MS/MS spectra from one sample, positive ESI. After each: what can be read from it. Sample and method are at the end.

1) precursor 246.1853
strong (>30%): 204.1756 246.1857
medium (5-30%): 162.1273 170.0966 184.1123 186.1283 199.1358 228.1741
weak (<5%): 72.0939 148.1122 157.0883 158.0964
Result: Ion C16H24NO+, likely [M+H]+ of C16H23NO; structure open. Eluted at 1176 s.
Fragment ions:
  246.1857 C16H24NO+ precursor
  204.1756 C14H22N+ (C2H2O lost)
  199.1358 C14H17N+•
  186.1283 C13H16N+ (C3H8O lost)
  184.1123 C13H14N+ (C3H10O lost)
  162.1273 C11H16N+ (C5H8O lost)
  158.0964 C11H12N+ (C5H12O lost)
  157.0883 C11H11N+•
  148.1122 C10H14N+ (C6H10O lost)

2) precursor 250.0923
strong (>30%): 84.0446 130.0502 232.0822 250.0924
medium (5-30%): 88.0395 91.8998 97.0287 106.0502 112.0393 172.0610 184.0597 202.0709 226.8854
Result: Ion formula probably C9H16NO7+. Eluted at 80 s.
Fragment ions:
  250.0924 C9H16NO7+ precursor
  232.0822 C9H14NO6+ (H2O lost)
  202.0709 C8H12NO5+ (CH4O2 lost)
  172.0610 C7H10NO4+ (C2H6O3 lost)
  130.0502 C5H8NO3+ (C4H8O4 lost)
  112.0393 C5H6NO2+ (C4H10O5 lost)
  106.0502 C3H8NO3+ (C6H8O4 lost)
  97.0287 C5H5O2+ (C4H11NO5 lost)
  88.0395 C3H6NO2+ (C6H10O5 lost)
  84.0446 C4H6NO+ (C5H10O6 lost)

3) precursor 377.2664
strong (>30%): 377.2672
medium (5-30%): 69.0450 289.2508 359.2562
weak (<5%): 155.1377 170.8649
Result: Composition C21H38NaO4+; not identified further. Another ion of the same compound would help confirm this. Eluted at 1103 s.

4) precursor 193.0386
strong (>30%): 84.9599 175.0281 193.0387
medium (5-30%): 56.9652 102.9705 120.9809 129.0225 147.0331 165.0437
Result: Likely calcium adduct ion: CaC5H13O5+. Eluted at 182 s.

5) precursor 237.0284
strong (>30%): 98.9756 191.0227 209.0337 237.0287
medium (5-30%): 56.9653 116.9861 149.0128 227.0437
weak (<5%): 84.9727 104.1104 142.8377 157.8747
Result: Likely calcium adduct ion: CaC6H13O7+. Eluted at 82 s.

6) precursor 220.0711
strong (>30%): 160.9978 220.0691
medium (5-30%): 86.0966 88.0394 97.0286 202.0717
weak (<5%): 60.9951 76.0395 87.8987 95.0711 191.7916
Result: Mass differences fit C3H9N to 160.9978. Fragments with one fitting formula: 97.0286 C5H5O2+, 88.0394 C3H6NO2+. Ranked ion formulas (unconfirmed): C6H16NNaO4P+ 0.15. Eluted at 84 s.

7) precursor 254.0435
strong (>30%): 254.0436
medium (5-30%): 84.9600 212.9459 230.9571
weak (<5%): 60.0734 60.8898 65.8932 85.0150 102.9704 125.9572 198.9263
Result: Reads as inorganic or metal-containing ion. Eluted at 326 s.

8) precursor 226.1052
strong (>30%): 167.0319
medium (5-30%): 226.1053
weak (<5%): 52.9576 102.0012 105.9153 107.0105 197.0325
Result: Ion formula probably C9H17NNaO4+. Eluted at 94 s.
Fragment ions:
  226.1053 C9H17NNaO4+ precursor
  167.0319 C6H8NaO4+ (C3H9N lost)

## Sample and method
Organism: Camellia sinensis
Acquired on: Thermo Q-Exactive Focus
Study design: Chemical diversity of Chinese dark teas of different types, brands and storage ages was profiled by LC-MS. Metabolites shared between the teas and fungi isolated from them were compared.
Material: dark tea leaves
Study: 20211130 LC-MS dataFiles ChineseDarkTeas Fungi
